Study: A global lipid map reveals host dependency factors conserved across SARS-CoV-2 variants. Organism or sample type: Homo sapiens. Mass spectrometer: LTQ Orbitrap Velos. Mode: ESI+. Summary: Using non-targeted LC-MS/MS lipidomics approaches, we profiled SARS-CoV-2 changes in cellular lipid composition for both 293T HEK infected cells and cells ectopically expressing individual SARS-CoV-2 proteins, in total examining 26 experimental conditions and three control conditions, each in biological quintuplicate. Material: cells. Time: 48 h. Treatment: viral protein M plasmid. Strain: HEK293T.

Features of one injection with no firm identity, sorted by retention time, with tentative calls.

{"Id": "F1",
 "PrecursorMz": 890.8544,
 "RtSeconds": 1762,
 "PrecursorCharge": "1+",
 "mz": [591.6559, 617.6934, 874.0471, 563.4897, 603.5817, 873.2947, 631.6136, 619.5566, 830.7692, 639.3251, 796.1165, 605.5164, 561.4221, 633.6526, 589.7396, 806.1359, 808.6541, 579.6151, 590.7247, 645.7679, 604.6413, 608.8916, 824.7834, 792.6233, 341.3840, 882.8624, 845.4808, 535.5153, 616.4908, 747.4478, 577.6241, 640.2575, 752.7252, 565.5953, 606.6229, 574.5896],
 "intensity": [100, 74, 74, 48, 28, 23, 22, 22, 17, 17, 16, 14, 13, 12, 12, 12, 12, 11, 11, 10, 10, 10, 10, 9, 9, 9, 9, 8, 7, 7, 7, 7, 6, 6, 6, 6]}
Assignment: Ion formula probably C57H112NO5+.

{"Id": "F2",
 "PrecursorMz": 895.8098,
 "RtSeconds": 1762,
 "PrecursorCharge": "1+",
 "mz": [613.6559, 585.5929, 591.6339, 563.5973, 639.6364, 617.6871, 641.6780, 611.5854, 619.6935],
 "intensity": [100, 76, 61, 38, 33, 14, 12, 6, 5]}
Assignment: Ion formula probably C57H108NaO5+. This ion alone may not settle the call.

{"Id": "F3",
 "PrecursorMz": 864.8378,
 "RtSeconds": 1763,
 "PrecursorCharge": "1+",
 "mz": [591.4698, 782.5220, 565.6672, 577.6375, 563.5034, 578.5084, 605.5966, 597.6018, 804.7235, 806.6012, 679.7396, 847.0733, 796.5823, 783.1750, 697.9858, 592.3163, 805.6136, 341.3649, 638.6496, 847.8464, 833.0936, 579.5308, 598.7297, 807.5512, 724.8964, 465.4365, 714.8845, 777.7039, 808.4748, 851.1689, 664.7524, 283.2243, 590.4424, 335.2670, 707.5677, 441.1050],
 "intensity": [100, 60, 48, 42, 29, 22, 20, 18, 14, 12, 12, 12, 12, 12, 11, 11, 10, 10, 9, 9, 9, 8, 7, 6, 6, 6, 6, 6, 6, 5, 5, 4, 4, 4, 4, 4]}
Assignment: Ion formula probably C55H110NO5+. A better scan would help confirm this.

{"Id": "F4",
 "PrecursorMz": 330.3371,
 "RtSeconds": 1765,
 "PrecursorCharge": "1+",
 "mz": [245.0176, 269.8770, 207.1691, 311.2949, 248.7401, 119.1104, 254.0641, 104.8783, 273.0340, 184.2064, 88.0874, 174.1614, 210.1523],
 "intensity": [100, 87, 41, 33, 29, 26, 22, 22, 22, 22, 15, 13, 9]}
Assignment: Composition C20H44NO2+; not identified further. Much of the strong signal is not assigned to this ion.

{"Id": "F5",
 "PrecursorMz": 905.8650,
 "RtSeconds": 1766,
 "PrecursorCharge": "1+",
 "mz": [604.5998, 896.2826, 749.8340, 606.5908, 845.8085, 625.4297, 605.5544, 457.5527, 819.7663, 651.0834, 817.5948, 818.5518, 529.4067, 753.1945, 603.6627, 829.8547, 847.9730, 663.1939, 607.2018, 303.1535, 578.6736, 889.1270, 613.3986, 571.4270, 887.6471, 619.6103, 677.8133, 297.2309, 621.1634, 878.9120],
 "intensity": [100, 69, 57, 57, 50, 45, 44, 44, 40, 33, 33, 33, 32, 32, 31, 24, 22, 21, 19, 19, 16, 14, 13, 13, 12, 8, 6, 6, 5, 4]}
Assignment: Ion formula probably C57H113N2O5+. This ion alone may not settle the call.

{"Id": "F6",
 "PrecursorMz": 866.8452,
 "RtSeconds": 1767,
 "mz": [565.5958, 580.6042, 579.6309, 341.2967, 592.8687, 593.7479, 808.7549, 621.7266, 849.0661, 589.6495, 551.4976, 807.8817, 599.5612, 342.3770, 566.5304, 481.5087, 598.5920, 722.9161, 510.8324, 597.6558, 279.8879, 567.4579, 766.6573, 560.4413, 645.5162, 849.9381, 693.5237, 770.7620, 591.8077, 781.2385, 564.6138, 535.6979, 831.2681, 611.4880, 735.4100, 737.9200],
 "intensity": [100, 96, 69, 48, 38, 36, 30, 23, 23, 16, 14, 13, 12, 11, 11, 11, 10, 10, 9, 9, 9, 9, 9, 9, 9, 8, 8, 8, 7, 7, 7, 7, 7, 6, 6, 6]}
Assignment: Ion formula probably C55H110NO5+. The selected precursor is its M+2 isotope peak.

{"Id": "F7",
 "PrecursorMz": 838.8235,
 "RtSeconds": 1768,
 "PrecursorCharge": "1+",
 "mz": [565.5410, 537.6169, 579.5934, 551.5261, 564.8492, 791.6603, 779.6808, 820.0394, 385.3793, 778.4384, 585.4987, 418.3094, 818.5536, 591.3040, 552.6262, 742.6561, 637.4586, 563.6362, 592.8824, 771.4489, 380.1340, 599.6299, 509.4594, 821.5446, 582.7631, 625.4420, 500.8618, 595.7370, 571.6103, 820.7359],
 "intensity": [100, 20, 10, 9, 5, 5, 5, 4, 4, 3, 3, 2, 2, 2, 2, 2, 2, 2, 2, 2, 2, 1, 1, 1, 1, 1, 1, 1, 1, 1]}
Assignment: Ion formula probably C53H108NO5+. A better scan would help confirm this.

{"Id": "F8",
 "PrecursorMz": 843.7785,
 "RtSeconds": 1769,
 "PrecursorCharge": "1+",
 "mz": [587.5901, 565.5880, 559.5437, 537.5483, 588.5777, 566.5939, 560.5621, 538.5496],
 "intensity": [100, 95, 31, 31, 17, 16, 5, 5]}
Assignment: Ion formula probably C53H104NaO5+. This ion alone may not settle the call.
